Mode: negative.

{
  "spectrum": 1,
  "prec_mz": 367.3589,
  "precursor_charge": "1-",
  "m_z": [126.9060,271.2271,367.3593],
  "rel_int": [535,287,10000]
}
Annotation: Best ion formula, uncertain: C24H47O2-. A better scan would help confirm this. Retention 649 s.

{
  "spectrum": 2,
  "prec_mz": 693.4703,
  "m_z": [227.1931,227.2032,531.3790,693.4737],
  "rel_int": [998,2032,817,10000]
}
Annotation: Best ion formula, uncertain: C36H70O10P-. A better scan would help confirm this. Retention 605 s.

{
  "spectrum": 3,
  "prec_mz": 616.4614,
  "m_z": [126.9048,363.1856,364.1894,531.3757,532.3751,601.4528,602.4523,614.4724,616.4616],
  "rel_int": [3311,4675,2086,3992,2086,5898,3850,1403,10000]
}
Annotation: Ranked ion formulas (unconfirmed): C34H66NO6S- 0.51. If right, neutral C34H67NO6S, [M-H]-. Retention 594 s.

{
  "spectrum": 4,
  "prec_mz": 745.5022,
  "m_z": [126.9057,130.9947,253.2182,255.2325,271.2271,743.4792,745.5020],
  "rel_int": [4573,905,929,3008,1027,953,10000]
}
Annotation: Best ion formula, uncertain: C40H74O10P-. This spectrum alone may not be enough to confirm it. Retention 623 s.

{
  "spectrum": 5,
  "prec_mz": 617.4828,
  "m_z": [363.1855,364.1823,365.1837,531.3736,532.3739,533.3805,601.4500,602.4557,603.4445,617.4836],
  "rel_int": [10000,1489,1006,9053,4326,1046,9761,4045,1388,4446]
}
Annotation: Ranked ion formulas (unconfirmed): C35H69O6S- 0.08. Retention 647 s.

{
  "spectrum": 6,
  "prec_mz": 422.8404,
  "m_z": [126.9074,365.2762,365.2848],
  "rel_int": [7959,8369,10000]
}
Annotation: Likely multiply charged ion. This ion alone may not settle the call. The spectrum may be mixed. Retention 646 s.

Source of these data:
Species: Asparagopsis taxiformis
Mass spectrometer: Bruker timsTOF
Material: gametophyte thalli
Time: Summer
Sampling year: 2021
Extract: crude extract
This injection: temp: 29
Project: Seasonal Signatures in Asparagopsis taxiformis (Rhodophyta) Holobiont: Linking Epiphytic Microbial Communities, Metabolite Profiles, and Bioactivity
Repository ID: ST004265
